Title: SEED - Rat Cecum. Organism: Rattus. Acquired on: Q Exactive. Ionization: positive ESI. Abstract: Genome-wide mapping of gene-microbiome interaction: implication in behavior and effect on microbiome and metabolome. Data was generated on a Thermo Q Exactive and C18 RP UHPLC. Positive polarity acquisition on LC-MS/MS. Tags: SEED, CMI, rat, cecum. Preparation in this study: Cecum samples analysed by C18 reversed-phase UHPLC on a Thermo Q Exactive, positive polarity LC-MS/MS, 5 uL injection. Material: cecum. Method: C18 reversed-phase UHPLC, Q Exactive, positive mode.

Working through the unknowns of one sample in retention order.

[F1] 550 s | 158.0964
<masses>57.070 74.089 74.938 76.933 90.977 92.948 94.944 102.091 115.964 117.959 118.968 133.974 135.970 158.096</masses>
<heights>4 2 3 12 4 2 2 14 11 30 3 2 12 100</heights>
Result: Likely inorganic or metal-containing ion.

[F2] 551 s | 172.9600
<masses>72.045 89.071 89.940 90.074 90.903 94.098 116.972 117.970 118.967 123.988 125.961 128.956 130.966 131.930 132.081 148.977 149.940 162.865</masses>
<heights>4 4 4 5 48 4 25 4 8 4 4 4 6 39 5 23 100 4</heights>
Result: Likely inorganic or metal-containing ion.

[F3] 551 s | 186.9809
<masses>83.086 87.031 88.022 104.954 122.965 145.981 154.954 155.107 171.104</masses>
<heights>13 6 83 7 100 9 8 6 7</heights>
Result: Mass differences fit CH2O2 + H2O to 122.965. No confident formula. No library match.

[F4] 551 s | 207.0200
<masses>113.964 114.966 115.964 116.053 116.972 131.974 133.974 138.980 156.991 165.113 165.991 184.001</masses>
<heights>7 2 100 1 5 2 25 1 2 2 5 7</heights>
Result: Likely inorganic or metal-containing ion. This scan alone may not settle the call.

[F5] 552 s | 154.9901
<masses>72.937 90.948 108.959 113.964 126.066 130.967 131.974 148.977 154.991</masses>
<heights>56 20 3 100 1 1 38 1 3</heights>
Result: Likely inorganic or metal-containing ion.

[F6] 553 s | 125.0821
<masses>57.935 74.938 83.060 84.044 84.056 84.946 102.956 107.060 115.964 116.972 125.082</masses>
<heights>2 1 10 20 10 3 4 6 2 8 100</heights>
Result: Tentative composition C5H9N4+.

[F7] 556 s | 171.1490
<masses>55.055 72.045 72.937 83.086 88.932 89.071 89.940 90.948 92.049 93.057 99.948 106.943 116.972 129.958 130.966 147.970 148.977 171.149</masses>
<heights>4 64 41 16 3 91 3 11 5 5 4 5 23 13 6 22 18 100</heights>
<ion>"C4H7+" "C3H6NO+ loss of C6H13N" "" "C6H11+ loss of C3H8N2O" "" "C3H9N2O+ loss of C6H10" "" "" "C6H6N+ loss of C3H13NO" "" "" "" "" "" "" "" "" "C9H19N2O+ (precursor)"</ion>
Result: [M+H]+ of C9H18N2O; best candidate, uncertain: 3-Cyclohexyl-1,1-dimethylurea, CN(C)C(=O)NC1CCCCC1.
Candidates for C9H18N2O [M+H]+, with the chance of each: 0.59 3-Cyclohexyl-1,1-dimethylurea, CN(C)C(=O)NC1CCCCC1; 0.41 other

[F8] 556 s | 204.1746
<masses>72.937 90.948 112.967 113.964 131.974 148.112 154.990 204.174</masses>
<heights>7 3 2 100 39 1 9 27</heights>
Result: Tentative composition C14H22N+. This scan alone may not settle the call. Some main peaks are unassigned, so the spectrum may be mixed.

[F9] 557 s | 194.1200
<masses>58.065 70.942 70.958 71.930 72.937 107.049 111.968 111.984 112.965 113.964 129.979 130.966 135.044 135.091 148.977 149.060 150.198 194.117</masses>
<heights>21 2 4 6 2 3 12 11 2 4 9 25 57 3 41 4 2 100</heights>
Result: C11H16NO2+; most likely C11H15NO2 as [M+H]+. No structure assigned.

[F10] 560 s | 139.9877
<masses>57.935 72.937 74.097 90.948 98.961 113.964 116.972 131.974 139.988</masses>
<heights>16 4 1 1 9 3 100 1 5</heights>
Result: Likely inorganic or metal-containing ion. This scan alone may not settle the call.

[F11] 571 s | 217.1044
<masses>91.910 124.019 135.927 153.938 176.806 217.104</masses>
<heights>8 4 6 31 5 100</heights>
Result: Likely inorganic or metal-containing ion. This scan alone may not settle the call.

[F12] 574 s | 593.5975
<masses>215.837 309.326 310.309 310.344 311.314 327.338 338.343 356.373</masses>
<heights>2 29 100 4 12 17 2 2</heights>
<ion>"" "C20H41N2+" "C20H40NO+" "" "" "C20H43N2O+" "" ""</ion>
Result: Likely CCCCCCCCCCCCCCCCCC(=O)NCCNC(=O)CCCCCCCCCCCCCCCCC or a close isomer (C38H76N2O2, [M+H]+). Class: Fatty Acyls.
Candidates for C38H76N2O2 [M+H]+, with the chance of each: 0.75 CCCCCCCCCCCCCCCCCC(=O)NCCNC(=O)CCCCCCCCCCCCCCCCC; 0.25 other

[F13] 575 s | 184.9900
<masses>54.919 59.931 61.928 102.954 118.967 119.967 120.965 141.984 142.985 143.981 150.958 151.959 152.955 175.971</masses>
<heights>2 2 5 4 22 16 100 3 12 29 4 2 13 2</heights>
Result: Likely inorganic or metal-containing ion.

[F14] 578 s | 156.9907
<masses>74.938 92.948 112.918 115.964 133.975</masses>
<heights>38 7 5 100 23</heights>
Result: Likely inorganic or metal-containing ion.

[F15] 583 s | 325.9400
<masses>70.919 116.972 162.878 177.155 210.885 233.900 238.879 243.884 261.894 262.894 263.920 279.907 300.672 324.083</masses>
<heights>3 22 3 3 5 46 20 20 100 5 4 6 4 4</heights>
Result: Likely inorganic or metal-containing ion.
